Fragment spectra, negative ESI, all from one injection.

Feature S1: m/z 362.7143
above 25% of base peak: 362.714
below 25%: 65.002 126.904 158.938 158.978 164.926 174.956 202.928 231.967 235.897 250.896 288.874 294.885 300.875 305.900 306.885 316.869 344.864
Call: Reads as inorganic or metal-containing ion. Estimated probability 0.80. CE 20.

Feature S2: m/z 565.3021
above 25% of base peak: 565.301 [C30H45O10- precursor]
below 25%: 75.008 [C2H3O3-] 85.029 [C4H5O2-] 113.024 [C5H5O3-] 168.043 [C8H8O4-•] 174.956 175.025 [C6H7O6-] 185.118 [C10H17O3-] 193.035 [C6H9O7-] 279.233 [C18H31O2-] 280.236 281.248 [C18H33O2-] 351.163 388.216 389.031 429.153 449.129 497.275 [C26H41O9- (loss of C4H4O)]
Call: Likely formula C30H46O10 ([M-H]-, ion C30H45O10-). Estimated probability 0.77. CE 25.

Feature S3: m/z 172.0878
above 25% of base peak: 156.056 [C9H6N3- (loss of CH4)] 172.088 [C10H10N3- precursor]
below 25%: 111.081 127.112 131.061 157.059
Call: Tentative composition C10H10N3-. Estimated probability 0.60. CE 30.
Chance of each structure for C10H11N3 [M-H]-: 0.12 2,4,6-Trimethyl-1,4-dihydropyridine-3,5-dicarbonitrile, CC1=C(C#N)C(C)C(C#N)=C(C)N1 | 0.88 none of these

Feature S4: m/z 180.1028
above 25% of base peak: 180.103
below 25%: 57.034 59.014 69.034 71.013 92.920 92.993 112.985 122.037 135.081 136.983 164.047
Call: Fragments with one fitting formula: 71.013 C3H3O2-, 69.034 C4H5O-, 59.014 C2H3O2-, 57.034 C3H5O-. No confident formula. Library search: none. CE 20.

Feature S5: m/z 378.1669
above 25% of base peak: 292.155 [C16H22NO4- (loss of C2H2N2O2)] 378.167 [C18H24N3O6- precursor]
below 25%: 168.005 174.956 248.165 [C15H22NO2-] 249.150 249.169 293.159 335.161
Call: Tentative composition C18H24N3O6-. Estimated probability 0.82. CE 20.
Chance of each structure: 0.25 Primidolol, Cc1ccccc1OCC(O)CNCCn1cc(C)c(=O)[nH]c1=O as [M+HCOO]- | 0.06 CCC(=O)NCC#Cc1cn(C2CC(O)C(COC(C)C)O2)c(=O)[nH]c1=O as [M-H]- | 0.03 CCCCCC(=O)NCC#Cc1cn(C2CC(O)C(CO)O2)c(=O)[nH]c1=O as [M-H]- | 0.66 none of these

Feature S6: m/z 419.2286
above 25% of base peak: 419.229 [C20H35O9- precursor]
below 25%: 85.029 [C4H5O2-] 102.956 103.039 [C4H7O3-] 113.024 [C5H5O3-] 152.995 175.024 [C6H7O6-] 243.196 [C14H27O3-] 283.264 291.171 351.051 351.217 401.218 [C20H33O8- (loss of H2O)]
Call: Tentative composition C20H35O9-. Estimated probability 0.70. CE 20.

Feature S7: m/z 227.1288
above 25% of base peak: 183.139 [C11H19O2- (loss of CO2)]
below 25%: 184.142 227.129 [C12H19O4- precursor]
Call: Tentatively the lipid FA 12:2;O2 (C12H20O4, [M-H]-). Estimated probability 0.55. CE 25.

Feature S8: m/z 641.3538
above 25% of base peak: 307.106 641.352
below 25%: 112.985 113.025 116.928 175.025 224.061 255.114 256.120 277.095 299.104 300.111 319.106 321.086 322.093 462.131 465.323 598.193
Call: Fragments with one fitting formula: 113.025 C5H5O3-. No confident formula. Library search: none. CE 25.

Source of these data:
Study organism: Homo sapiens
Title: Recurrent unidentified spectra of human plasma (consensus spectra)
